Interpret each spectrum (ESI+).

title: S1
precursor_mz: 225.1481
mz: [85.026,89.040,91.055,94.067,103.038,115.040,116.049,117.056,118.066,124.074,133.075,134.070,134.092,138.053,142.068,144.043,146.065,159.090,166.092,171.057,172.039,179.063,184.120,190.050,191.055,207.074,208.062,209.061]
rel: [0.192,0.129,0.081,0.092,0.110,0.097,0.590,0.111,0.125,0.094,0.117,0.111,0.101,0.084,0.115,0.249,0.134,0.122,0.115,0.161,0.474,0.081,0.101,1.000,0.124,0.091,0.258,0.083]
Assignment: Tentative composition C13H21O3+. Much of the strong signal is not assigned to this ion. RT 4.4 min.

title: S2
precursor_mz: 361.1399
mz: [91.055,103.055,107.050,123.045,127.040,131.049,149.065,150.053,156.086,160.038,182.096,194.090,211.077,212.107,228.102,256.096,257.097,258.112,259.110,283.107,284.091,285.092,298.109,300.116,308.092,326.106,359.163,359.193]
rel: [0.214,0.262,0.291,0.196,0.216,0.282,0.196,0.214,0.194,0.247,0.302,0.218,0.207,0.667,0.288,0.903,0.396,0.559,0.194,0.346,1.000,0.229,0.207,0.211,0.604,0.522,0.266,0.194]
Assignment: Small ions: 123.045 C7H7O2+, 107.050 C7H7O+, 103.055 C8H7+, 91.055 C7H7+. Often a marker: 91.055 (benzyl or tropylium); isomers are possible. RT 4.5 min.

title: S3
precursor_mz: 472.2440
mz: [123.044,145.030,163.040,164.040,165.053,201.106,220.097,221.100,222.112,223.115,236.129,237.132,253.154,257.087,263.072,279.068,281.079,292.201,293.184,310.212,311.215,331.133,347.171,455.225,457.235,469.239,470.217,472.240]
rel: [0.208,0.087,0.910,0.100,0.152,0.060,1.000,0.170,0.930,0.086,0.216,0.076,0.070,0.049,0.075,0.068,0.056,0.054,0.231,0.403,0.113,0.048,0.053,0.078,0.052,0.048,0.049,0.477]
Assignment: Tentatively O=C(C=Cc1ccc(O)c(O)c1)NCCCNCCCCNC(=O)CCc1ccc(O)c(O)c1 (C25H33N3O6, [M+H]+). Likely class: Phenols. RT 4.5 min.
Assigned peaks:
123.044 C7H7O2+
145.030 C9H5O2+
163.040 C9H7O3+
165.053 C7H7N3O2+•
220.097 C12H14NO3+
222.112 C12H16NO3+
236.129 C13H18NO3+
253.154 C13H21N2O3+
292.201 C16H26N3O2+
293.184 C16H25N2O3+
310.212 C16H28N3O3+
331.133 C22H19O3+
472.240 precursor
Ranked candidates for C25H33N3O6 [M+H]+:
O=C(C=Cc1ccc(O)c(O)c1)NCCCNCCCCNC(=O)CCc1ccc(O)c(O)c1, p=60%
none of these, p=40%

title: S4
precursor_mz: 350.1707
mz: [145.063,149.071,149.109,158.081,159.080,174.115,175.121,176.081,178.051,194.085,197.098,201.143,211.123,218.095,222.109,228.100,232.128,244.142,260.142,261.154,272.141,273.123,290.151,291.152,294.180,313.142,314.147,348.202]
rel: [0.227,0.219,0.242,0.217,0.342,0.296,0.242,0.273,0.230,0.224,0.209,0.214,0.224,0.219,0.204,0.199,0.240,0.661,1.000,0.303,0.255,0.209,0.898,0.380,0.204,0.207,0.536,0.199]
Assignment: Likely formula C17H23N3O5 ([M+H]+, ion C17H24N3O5+). This scan alone may not settle the call. RT 4.5 min.
Assigned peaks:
145.063 C8H7N3+•
149.071 C8H9N2O+
158.081 C7H12NO3+
159.080 C11H11O+
174.115 C11H14N2+•
176.081 C9H10N3O+
178.051 C9H8NO3+
211.123 C14H15N2+
218.095 C16H12N+
222.109 C7H16N3O5+
228.100 C14H14NO2+
232.128 C9H18N3O4+
260.142 C16H20O3+•
273.123 C15H17N2O3+ loss of C2H7NO2
294.180 C15H24N3O3+ loss of C2O2
313.142 C17H19N3O3+•

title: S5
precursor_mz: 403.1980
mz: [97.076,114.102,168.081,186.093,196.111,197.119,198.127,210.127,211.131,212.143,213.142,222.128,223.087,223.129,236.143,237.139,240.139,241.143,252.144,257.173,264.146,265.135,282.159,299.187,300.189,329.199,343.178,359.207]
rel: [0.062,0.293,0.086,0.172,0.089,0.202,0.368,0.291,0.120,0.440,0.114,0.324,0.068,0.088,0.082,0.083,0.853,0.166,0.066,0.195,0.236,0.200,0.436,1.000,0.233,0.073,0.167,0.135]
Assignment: Losses from the precursor: CO2 to 359.207, C2H4O2 to 343.178. Small ions: 97.076 C5H9N2+. Formula candidates: C20H27N4O5+ (97% of fragment height). RT 4.6 min.

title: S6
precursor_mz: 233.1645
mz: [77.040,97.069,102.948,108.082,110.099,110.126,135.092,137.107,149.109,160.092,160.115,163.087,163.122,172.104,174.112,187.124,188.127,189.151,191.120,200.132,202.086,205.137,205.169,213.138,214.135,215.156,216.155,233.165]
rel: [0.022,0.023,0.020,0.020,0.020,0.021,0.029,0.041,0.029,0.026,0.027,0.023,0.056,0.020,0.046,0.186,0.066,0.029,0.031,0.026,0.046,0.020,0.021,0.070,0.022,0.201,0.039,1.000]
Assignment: Likely formula C14H20N2O ([M+H]+, ion C14H21N2O+). RT 4.6 min.

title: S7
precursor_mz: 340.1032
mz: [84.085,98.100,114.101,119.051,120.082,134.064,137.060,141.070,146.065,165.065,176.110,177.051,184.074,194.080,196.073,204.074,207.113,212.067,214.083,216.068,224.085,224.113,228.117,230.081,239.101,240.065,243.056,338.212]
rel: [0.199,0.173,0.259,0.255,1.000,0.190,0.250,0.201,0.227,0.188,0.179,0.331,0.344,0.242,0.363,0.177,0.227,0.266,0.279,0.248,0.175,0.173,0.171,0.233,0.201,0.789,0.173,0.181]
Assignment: Small ions: 120.082 C8H10N+. Often a marker: 120.082 (phenylalanine immonium); isomers are possible. RT 4.6 min.

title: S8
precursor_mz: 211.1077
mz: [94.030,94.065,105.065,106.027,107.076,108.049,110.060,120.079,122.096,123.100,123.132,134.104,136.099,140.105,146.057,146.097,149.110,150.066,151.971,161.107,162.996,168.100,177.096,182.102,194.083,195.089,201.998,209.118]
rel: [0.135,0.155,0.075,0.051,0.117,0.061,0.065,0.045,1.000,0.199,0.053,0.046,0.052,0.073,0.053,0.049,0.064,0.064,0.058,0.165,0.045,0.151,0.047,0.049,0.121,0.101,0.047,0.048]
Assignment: Likely formula C10H14N2O3 ([M+H]+, ion C10H15N2O3+). RT 4.6 min.
Assigned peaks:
94.030 C5H4NO+
94.065 C6H8N+
105.065 C3H9N2O2+
110.060 C6H8NO+
122.096 C8H12N+ loss of C2H3NO3
195.089 C10H13NO3+•

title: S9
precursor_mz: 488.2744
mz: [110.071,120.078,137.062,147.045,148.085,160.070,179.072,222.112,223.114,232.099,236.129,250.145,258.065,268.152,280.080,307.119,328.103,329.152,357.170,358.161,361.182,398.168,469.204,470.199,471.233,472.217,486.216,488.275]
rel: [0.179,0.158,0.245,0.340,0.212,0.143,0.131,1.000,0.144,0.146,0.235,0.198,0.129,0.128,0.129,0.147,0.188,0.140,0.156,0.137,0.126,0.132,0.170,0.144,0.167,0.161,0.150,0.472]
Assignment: Tentative composition C26H38N3O6+. The call may need more than this one scan. RT 4.6 min.
Assigned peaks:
110.071 C5H8N3+
147.045 C9H7O2+
179.072 C10H11O3+
222.112 C12H16NO3+
232.099 C16H12N2+•
236.129 C13H18NO3+
250.145 C14H20NO3+
280.080 C13H14NO6+
307.119 C16H19O6+
328.103 C17H16N2O5+•
357.170 C21H25O5+
361.182 C24H25O3+
488.275 precursor

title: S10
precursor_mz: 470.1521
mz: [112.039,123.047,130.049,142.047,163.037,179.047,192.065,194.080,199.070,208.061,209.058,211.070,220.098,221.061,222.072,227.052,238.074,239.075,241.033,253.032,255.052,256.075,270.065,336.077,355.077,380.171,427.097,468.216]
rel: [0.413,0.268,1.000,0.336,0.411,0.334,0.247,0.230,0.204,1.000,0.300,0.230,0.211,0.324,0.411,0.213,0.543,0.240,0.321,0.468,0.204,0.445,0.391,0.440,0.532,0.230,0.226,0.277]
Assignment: Small ions: 130.049 C5H8NO3+, 112.039 C5H6NO2+. RT 4.6 min.

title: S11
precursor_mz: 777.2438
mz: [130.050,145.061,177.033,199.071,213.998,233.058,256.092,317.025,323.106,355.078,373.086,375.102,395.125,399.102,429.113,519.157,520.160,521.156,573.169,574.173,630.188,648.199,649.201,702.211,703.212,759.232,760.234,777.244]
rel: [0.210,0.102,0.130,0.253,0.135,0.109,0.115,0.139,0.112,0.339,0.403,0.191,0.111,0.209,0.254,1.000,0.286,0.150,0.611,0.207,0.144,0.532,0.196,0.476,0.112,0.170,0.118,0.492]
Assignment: Losses from the precursor: H2O to 759.232, C2H5NO2 to 702.211, C5H7NO3 to 648.199. Small ions: 130.050 C5H8NO3+. RT 4.7 min.

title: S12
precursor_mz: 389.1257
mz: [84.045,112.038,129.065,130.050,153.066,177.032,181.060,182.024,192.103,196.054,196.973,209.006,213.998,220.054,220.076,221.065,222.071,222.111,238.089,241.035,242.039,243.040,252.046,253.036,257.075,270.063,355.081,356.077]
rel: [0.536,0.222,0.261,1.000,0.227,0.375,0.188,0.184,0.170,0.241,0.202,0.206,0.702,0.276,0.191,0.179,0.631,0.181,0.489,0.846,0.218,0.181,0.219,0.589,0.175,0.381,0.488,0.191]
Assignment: Small ions: 130.050 C5H8NO3+, 84.045 C4H6NO+. Often a marker: 84.045 (glutamate or glutamine fragment); isomers are possible. RT 4.7 min.

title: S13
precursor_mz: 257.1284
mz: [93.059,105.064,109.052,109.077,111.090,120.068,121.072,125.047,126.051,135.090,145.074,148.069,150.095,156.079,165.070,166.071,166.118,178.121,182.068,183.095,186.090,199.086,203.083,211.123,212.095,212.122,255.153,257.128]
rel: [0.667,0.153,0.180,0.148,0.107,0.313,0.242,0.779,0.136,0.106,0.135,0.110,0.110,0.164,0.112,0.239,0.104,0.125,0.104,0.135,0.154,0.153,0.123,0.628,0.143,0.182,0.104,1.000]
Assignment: Tentative composition C15H17N2O2+. RT 4.7 min.

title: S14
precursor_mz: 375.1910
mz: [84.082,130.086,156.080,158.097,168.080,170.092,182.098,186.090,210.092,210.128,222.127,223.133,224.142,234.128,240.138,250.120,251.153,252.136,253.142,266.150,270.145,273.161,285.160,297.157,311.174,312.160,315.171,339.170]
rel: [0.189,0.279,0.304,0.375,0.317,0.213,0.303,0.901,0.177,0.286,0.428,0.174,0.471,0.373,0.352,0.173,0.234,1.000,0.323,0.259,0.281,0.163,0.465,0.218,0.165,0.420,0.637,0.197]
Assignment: Losses from the precursor: 2 H2O to 339.170, C2H4O2 to 315.171, CH2O2 + H2O to 311.174. Small ions: 158.097 C11H12N+, 156.080 C11H10N+. Formula candidates: C20H27N2O5+ (100% of fragment height). RT 4.7 min.

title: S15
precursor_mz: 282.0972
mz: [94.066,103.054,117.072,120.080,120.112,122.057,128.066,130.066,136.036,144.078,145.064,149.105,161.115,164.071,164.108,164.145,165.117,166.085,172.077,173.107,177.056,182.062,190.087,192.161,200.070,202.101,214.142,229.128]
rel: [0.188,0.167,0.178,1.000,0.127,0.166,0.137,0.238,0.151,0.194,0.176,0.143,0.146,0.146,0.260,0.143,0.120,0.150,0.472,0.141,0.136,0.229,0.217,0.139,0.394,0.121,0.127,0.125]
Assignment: Tentative composition C13H16NO6+. RT 4.7 min.

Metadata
Sample origin: Solanum tuberosum
Instrument: maXis Impact
Study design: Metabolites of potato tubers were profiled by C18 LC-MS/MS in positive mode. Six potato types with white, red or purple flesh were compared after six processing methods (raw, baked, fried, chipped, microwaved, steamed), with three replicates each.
Preparation in this study: Potato samples processed by six cooking methods, extracted, 5 ul injected on C18 reversed-phase UHPLC, Bruker maXis Impact, positive-mode LC-MS/MS.
This injection: strain: Russet Burbank; material: potato tuber; flesh color: White; treatment: Fries; method: C18 reversed-phase, positive polarity, maXis Impact
Study: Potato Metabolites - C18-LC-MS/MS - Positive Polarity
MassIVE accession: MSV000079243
